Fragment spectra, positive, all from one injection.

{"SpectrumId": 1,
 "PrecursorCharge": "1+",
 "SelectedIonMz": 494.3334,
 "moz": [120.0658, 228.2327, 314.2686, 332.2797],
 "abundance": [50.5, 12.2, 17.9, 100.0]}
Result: Ion formula probably C24H48NO9+. Confidence 0.73. tR 4.7 min.
Peaks:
- 332.2797: C18H38NO4+ (loss of C6H10O5)
- 314.2686: C18H36NO3+ (loss of C6H12O6)
- 228.2327: C14H30NO+
- 120.0658: C4H10NO3+

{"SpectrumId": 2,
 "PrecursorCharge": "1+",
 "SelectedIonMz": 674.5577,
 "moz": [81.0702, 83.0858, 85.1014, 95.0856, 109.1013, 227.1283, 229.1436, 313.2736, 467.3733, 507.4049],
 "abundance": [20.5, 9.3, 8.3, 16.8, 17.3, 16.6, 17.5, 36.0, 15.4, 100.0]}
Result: Ion C38H76NO8+, likely [M+NH4]+ of C38H72O8; structure open. Confidence 0.76. tR 6.1 min.
Peaks:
- 313.2736: C19H37O3+
- 229.1436: C12H21O4+
- 227.1283: C12H19O4+
- 109.1013: C8H13+
- 95.0856: C7H11+
- 85.1014: C6H13+
- 83.0858: C6H11+
- 81.0702: C6H9+

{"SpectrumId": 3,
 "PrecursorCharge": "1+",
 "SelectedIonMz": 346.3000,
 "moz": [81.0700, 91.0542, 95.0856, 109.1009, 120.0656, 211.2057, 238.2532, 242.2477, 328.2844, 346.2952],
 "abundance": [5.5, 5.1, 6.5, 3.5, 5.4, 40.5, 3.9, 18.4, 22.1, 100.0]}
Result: Fragments with one fitting formula: 120.0656 C4H10NO3+, 109.1009 C8H13+, 95.0856 C7H11+, 91.0542 C7H7+, 81.0700 C6H9+. tR 5.1 min.

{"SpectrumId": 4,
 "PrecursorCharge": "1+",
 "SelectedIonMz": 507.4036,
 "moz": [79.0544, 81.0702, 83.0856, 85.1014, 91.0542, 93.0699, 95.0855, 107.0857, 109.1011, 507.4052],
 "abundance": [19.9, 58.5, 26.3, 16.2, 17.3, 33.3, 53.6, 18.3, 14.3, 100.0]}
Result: Ion formula probably C31H55O5+. May be an in-source fragment. Confidence 0.80. tR 6.4 min.
Peaks:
- 507.4052: precursor
- 109.1011: C8H13+
- 107.0857: C8H11+
- 95.0855: C7H11+
- 93.0699: C7H9+
- 91.0542: C7H7+
- 85.1014: C6H13+
- 83.0856: C6H11+
- 81.0702: C6H9+
- 79.0544: C6H7+

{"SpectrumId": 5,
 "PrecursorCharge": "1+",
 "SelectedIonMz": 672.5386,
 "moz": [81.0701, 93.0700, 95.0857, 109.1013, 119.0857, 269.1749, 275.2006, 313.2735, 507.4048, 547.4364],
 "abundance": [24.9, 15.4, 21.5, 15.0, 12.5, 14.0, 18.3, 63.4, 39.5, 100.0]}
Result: Ion C38H74NO8+, likely [M+NH4]+ of C38H70O8; structure open. Confidence 0.72. tR 6.0 min.
Peaks:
- 313.2735: C19H37O3+
- 275.2006: C18H27O2+
- 269.1749: C15H25O4+
- 119.0857: C9H11+
- 109.1013: C8H13+
- 95.0857: C7H11+
- 93.0700: C7H9+
- 81.0701: C6H9+

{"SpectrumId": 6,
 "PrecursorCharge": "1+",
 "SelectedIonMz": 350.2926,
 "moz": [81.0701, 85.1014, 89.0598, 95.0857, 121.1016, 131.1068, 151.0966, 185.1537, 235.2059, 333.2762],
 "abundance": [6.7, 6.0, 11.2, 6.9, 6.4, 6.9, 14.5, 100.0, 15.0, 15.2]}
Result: Ion C18H40NO5+, likely [M+NH4]+ of C18H36O5; structure open. Confidence 0.76. tR 5.5 min.
Peaks:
- 235.2059: C16H27O+ (loss of C2H13NO4)
- 185.1537: C11H21O2+ (loss of C7H19NO3)
- 151.0966: C6H15O4+ (loss of C12H25NO)
- 131.1068: C7H15O2+
- 95.0857: C7H11+
- 85.1014: C6H13+
- 81.0701: C6H9+

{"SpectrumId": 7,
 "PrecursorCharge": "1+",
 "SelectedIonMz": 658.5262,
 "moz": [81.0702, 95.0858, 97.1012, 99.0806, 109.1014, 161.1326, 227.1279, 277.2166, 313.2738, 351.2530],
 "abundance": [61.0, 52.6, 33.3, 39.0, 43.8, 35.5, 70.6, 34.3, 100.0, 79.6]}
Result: Ion formula probably C37H72NO8+. Confidence 0.80. tR 6.1 min.
Peaks:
- 351.2530: C21H35O4+
- 313.2738: C19H37O3+
- 277.2166: C18H29O2+
- 227.1279: C12H19O4+
- 161.1326: C12H17+
- 109.1014: C8H13+
- 99.0806: C6H11O+
- 97.1012: C7H13+
- 95.0858: C7H11+
- 81.0702: C6H9+

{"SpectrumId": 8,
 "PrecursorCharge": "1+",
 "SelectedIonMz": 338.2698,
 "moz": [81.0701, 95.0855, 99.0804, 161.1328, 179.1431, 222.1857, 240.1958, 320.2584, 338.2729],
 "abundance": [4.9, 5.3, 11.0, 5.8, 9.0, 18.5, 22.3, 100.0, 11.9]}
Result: A weak lead: NAE 18:3;O, C20H35NO3, [M+H]+. Confidence 0.66. tR 4.9 min.
Peaks:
- 338.2729: precursor
- 320.2584: C20H34NO2+ (loss of H2O)
- 240.1958: C14H26NO2+ (loss of C6H10O)
- 222.1857: C14H24NO+ (loss of C6H12O2)
- 179.1431: C12H19O+ (loss of C8H17NO2)
- 161.1328: C12H17+ (loss of C8H19NO3)
- 99.0804: C6H11O+
- 95.0855: C7H11+
- 81.0701: C6H9+

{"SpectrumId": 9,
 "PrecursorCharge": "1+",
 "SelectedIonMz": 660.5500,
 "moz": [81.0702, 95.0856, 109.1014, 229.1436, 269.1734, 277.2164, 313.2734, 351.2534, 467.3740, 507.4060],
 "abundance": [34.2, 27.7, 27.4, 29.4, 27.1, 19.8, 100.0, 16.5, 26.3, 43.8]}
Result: Fragments with one fitting formula: 109.1014 C8H13+, 95.0856 C7H11+, 81.0702 C6H9+. tR 5.9 min.

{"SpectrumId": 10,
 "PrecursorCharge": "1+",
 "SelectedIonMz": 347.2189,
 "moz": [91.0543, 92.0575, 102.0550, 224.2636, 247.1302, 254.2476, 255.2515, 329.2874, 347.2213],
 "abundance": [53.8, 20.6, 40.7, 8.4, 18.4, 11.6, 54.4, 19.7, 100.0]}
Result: Fragments with one fitting formula: 102.0550 C4H8NO2+, 91.0543 C7H7+. Often a marker: 91.0543 (benzyl or tropylium); isomers are possible. tR 4.9 min.

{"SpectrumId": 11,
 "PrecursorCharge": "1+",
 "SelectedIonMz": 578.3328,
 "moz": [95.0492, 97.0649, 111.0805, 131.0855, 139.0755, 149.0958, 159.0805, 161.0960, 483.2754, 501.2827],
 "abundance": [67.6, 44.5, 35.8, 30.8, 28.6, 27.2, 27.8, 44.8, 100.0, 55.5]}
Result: [M+NH4]+ of C31H44O9; best candidate, uncertain: CC(=O)OC(C)(C)C=CC(=O)C(C)(O)C1C(O)CC2(C)C3CC=C4C(CC(=O)OOC4(C)C)C3(C)C(=O)CC12C. Likely class: Steroids and steroid derivatives. Confidence 0.67. tR 4.9 min.
Peaks:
- 501.2827: C29H41O7+ (loss of C2H7NO2)
- 483.2754: C29H39O6+ (loss of C2H9NO3)
- 161.0960: C11H13O+
- 159.0805: C11H11O+
- 149.0958: C10H13O+
- 139.0755: C8H11O2+
- 131.0855: C10H11+
- 111.0805: C7H11O+
- 97.0649: C6H9O+
- 95.0492: C6H7O+
Possible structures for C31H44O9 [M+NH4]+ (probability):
- 0.67 CC(=O)OC(C)(C)C=CC(=O)C(C)(O)C1C(O)CC2(C)C3CC=C4C(CC(=O)OOC4(C)C)C3(C)C(=O)CC12C
- 0.33 something else

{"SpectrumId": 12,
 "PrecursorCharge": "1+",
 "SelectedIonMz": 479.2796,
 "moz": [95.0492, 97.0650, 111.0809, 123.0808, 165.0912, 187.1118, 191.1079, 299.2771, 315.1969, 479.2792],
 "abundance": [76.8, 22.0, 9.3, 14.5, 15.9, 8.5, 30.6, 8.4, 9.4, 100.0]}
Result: [M+H-2H2O]+ of C30H42O7; probably Cucurbitacin I, CC(C)(O)C=CC(=O)C(C)(O)C1C(O)CC2(C)C3CC=C4C(C=C(O)C(=O)C4(C)C)C3(C)C(=O)CC12C or a near isomer. Likely class: Steroids and steroid derivatives. Confidence 0.72. tR 4.7 min.
Peaks:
- 479.2792: precursor
- 315.1969: C20H27O3+ (loss of C10H12O2)
- 187.1118: C13H15O+
- 165.0912: C10H13O2+
- 123.0808: C8H11O+
- 111.0809: C7H11O+
- 97.0650: C6H9O+
- 95.0492: C6H7O+
Possible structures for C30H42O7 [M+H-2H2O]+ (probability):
- 0.41 Cucurbitacin I, CC(C)(O)C=CC(=O)C(C)(O)C1C(O)CC2(C)C3CC=C4C(C=C(O)C(=O)C4(C)C)C3(C)C(=O)CC12C
- 0.59 something else

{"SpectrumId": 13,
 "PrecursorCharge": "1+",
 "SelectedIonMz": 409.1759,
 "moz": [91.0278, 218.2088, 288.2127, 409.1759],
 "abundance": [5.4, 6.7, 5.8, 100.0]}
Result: Ion formula probably C21H26N2NaO5+. This ion alone may not settle the call. tR 4.8 min.

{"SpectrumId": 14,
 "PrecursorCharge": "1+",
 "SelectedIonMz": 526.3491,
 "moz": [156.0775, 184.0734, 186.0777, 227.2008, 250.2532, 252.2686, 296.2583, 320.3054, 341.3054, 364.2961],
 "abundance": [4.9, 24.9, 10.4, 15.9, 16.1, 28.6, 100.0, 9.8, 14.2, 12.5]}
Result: Ion formula probably C27H48N3O7+. Confidence 0.62. tR 5.3 min.
Peaks:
- 364.2961: C21H38N3O2+ (loss of C6H10O5)
- 341.3054: C21H41O3+ (loss of C6H7N3O4)
- 320.3054: C20H38N3+
- 296.2583: C18H34NO2+
- 252.2686: C17H34N+
- 250.2532: C17H32N+
- 227.2008: C14H27O2+
- 184.0734: C9H12O4+•
- 156.0775: C6H10N3O2+

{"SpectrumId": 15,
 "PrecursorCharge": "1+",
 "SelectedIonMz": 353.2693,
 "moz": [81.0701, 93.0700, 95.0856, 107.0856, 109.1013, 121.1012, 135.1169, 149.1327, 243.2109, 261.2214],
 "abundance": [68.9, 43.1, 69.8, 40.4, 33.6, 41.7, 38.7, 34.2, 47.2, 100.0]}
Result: A weak lead: MG 18:3, C21H36O4, [M+H]+. Confidence 0.57. tR 5.0 min.
Peaks:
- 261.2214: C18H29O+ (loss of C3H8O3)
- 243.2109: C18H27+ (loss of C3H10O4)
- 149.1327: C11H17+
- 135.1169: C10H15+
- 109.1013: C8H13+
- 107.0856: C8H11+
- 95.0856: C7H11+
- 93.0700: C7H9+
- 81.0701: C6H9+

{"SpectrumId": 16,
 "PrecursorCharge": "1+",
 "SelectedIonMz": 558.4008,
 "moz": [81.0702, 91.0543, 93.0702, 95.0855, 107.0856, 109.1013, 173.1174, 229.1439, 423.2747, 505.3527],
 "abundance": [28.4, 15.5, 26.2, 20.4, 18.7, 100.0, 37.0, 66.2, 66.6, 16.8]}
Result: Ion formula probably C30H56NO8+. This spectrum alone may not be enough to confirm it. Confidence 0.53. tR 5.3 min.
Peaks:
- 505.3527: C30H49O6+ (loss of 2 H2O + NH3)
- 229.1439: C12H21O4+
- 173.1174: C9H17O3+
- 109.1013: C8H13+
- 107.0856: C8H11+
- 95.0855: C7H11+
- 93.0702: C7H9+
- 91.0543: C7H7+
- 81.0702: C6H9+

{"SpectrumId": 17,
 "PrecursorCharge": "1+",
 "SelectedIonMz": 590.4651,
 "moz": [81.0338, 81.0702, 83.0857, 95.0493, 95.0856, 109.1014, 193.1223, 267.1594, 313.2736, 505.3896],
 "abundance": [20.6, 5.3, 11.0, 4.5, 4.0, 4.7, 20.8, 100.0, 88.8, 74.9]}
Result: Ion C32H64NO8+, likely [M+NH4]+ of C32H60O8; structure open. Confidence 0.89. tR 5.9 min.
Peaks:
- 505.3896: C31H53O5+ (loss of CH11NO3)
- 313.2736: C19H37O3+
- 267.1594: C15H23O4+
- 193.1223: C12H17O2+
- 109.1014: C8H13+
- 95.0856: C7H11+
- 95.0493: C6H7O+
- 83.0857: C6H11+
- 81.0702: C6H9+
- 81.0338: C5H5O+

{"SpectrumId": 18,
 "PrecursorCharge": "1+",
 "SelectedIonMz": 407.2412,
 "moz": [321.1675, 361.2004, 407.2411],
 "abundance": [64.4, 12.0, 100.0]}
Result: Ion C21H36NaO6+, likely [M+Na]+ of C21H36O6; structure open. Confidence 0.87. tR 4.9 min.
Peaks:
- 407.2411: precursor
- 361.2004: C19H30NaO5+ (loss of C2H6O)
- 321.1675: C16H26NaO5+ (loss of C5H10O)

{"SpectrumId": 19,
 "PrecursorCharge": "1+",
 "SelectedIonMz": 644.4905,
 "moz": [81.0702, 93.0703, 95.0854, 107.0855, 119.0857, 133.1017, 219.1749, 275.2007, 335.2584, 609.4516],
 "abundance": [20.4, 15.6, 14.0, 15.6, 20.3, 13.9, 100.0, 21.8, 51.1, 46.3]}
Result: Ion C39H66NO6+, likely [M+NH4]+ of C39H62O6; structure open. Confidence 0.80. tR 6.0 min.
Peaks:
- 609.4516: C39H61O5+ (loss of H2O + NH3)
- 335.2584: C21H35O3+
- 275.2007: C18H27O2+
- 219.1749: C15H23O+
- 133.1017: C10H13+
- 119.0857: C9H11+
- 107.0855: C8H11+
- 95.0854: C7H11+
- 93.0703: C7H9+
- 81.0702: C6H9+
Possible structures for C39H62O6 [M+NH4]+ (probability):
- 0.05 CCC=CCC=CCC=CCCCCCCCC(=O)OCC(CO)OC(=O)CCCCCCCC1C=CC(=O)C1CC=CCC (in silico)
- 0.04 CCC=CCC=CCC=CCCCCCCCC(=O)OC(CO)COC(=O)CCCCCCCC1C=CC(=O)C1CC=CCC (in silico)
- 0.03 CCC=CCC=CCC=CCCCCCCCC(=O)OCC(O)COC(=O)CCCCCCCC1C=CC(=O)C1CC=CCC (in silico)
- 0.88 something else

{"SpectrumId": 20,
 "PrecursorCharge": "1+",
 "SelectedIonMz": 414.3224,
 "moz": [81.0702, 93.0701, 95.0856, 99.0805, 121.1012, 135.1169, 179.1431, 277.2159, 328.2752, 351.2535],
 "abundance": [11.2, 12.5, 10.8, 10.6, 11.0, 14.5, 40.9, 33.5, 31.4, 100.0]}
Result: Ion C23H44NO5+, likely [M+NH4]+ of C23H40O5; structure open. Confidence 0.83. tR 5.1 min.
Peaks:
- 351.2535: C21H35O4+ (loss of C2H9NO)
- 179.1431: C12H19O+
- 135.1169: C10H15+
- 99.0805: C6H11O+
- 95.0856: C7H11+
- 93.0701: C7H9+
- 81.0702: C6H9+

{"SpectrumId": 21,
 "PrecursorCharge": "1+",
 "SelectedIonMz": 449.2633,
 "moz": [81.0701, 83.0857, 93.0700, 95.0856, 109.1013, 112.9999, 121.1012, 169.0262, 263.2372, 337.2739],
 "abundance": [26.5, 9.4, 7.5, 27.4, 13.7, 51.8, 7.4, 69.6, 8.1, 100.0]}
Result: Fragments with one fitting formula: 109.1013 C8H13+, 95.0856 C7H11+, 93.0700 C7H9+, 83.0857 C6H11+, 81.0701 C6H9+. tR 5.2 min.

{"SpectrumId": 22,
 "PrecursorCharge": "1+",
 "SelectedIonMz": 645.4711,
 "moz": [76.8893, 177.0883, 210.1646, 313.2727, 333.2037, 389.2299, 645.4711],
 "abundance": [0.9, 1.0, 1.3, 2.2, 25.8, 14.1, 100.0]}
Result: Ion formula probably C37H66NaO7+. Confidence 0.56. tR 6.2 min.
Peaks:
- 645.4711: precursor
- 389.2299: C21H34NaO5+
- 333.2037: C18H30NaO4+
- 313.2727: C19H37O3+

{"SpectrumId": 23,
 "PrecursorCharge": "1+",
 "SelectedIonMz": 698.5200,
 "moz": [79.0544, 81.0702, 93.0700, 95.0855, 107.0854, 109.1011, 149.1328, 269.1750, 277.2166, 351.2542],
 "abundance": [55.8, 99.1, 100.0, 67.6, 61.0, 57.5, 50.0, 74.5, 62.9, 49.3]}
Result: Ion formula probably C39H72NO9+. Confidence 0.63. tR 5.6 min.
Peaks:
- 351.2542: C21H35O4+
- 277.2166: C18H29O2+
- 269.1750: C15H25O4+
- 149.1328: C11H17+
- 109.1011: C8H13+
- 107.0854: C8H11+
- 95.0855: C7H11+
- 93.0700: C7H9+
- 81.0702: C6H9+
- 79.0544: C6H7+

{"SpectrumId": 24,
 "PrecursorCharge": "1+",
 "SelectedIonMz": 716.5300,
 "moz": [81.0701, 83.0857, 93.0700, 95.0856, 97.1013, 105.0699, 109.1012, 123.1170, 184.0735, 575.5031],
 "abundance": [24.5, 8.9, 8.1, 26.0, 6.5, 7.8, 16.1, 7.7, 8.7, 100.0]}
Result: Tentative formulas, best first: C39H74NO10+ 0.71. Assuming C39H74NO10+: peaks explained: 575.5031 C37H67O4+, 123.1170 C9H15+, 109.1012 C8H13+, 105.0699 C8H9+, 97.1013 C7H13+, 95.0856 C7H11+, 93.0700 C7H9+, 83.0857 C6H11+, 81.0701 C6H9+. tR 5.2 min.

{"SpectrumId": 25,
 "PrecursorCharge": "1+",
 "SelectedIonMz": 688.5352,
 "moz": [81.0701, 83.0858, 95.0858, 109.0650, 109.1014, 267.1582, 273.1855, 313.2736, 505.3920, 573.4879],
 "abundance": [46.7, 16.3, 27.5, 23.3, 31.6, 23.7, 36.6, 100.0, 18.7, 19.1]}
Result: Tentative formulas, best first: C38H74NO9+ 0.75. If right, neutral C38H73NO9, [M+H]+. Assuming C38H74NO9+: peaks explained: 573.4879 C37H65O4+, 313.2736 C19H37O3+, 273.1855 C18H25O2+, 267.1582 C15H23O4+, 109.1014 C8H13+, 109.0650 C7H9O+, 95.0858 C7H11+, 83.0858 C6H11+, 81.0701 C6H9+. tR 5.9 min.

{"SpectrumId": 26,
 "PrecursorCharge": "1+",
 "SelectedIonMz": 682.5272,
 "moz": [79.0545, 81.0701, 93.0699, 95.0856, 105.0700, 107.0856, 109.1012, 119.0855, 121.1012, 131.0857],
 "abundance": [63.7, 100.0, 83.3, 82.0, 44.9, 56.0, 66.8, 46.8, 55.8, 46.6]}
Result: Tentative formulas, best first: C39H72NO8+ 0.78. Assuming C39H72NO8+: fragments: 131.0857 C10H11+, 119.0855 C9H11+, 109.1012 C8H13+, 107.0856 C8H11+, 105.0700 C8H9+, 95.0856 C7H11+, 93.0699 C7H9+, 81.0701 C6H9+, 79.0545 C6H7+. tR 5.8 min.

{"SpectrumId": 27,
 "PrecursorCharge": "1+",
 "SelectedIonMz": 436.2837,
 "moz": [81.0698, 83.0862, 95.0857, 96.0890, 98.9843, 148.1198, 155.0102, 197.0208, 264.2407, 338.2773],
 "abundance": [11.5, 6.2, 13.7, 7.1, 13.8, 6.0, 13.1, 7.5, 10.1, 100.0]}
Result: Fragments with one fitting formula: 95.0857 C7H11+, 83.0862 C6H11+, 81.0698 C6H9+. tR 5.1 min.

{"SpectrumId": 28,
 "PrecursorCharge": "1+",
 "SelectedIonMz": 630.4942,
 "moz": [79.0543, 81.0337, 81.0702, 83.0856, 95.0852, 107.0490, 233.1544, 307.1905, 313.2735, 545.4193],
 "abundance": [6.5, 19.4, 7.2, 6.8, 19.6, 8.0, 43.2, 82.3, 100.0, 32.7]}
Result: Ion formula probably C35H68NO8+. Confidence 0.78. tR 6.0 min.
Peaks:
- 545.4193: C34H57O5+ (loss of CH11NO3)
- 313.2735: C19H37O3+
- 307.1905: C18H27O4+
- 233.1544: C15H21O2+
- 107.0490: C7H7O+
- 95.0852: C7H11+
- 83.0856: C6H11+
- 81.0702: C6H9+
- 81.0337: C5H5O+
- 79.0543: C6H7+

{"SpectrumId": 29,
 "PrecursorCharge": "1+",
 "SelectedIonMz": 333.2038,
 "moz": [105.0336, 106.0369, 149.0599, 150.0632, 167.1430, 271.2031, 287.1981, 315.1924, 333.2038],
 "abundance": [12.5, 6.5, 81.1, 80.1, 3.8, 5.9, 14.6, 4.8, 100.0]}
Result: Ion formula probably C18H30NaO4+. Confidence 0.66. tR 5.0 min.
Peaks:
- 333.2038: precursor
- 315.1924: C18H28NaO3+ (loss of H2O)
- 287.1981: C17H28NaO2+ (loss of CH2O2)
- 271.2031: C17H28NaO+ (loss of CH2O3)
- 167.1430: C11H19O+ (loss of C7H11NaO3)
- 149.0599: C9H9O2+ (loss of C9H21NaO2)
- 105.0336: C7H5O+

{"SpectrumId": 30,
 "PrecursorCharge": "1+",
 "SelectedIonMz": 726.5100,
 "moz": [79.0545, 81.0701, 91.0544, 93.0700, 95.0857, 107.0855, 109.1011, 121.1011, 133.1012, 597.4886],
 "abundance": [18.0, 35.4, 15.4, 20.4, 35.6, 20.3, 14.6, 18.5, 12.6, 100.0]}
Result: [M+NH4]+ of C40H69O8P; a weak lead is CCC=CCC=CCC=CCCCCCCCC(=O)OC(COC(=O)CCCCCCCC=CCC=CCCCCC)COP(=O)(O)OC or something close to it. Likely class: Glycerophospholipids. Confidence 0.66. tR 5.7 min.
Peaks:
- 133.1012: C10H13+
- 109.1011: C8H13+
- 107.0855: C8H11+
- 95.0857: C7H11+
- 93.0700: C7H9+
- 91.0544: C7H7+
- 81.0701: C6H9+
- 79.0545: C6H7+
Possible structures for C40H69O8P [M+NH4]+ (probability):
- 0.66 CCC=CCC=CCC=CCCCCCCCC(=O)OC(COC(=O)CCCCCCCC=CCC=CCCCCC)COP(=O)(O)OC
- 0.04 CCC=CCC=CCC=CCCCCCCCCCC(=O)OC(COC(=O)CCCCCCCC=CCC=CCCC)COP(=O)(O)OC
- 0.30 something else

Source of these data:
Organism or sample type: Cucumis melo
Acquired on: Q Exactive
Time: 5 days
Material: root, start section
Title: bacterized roots
Accession: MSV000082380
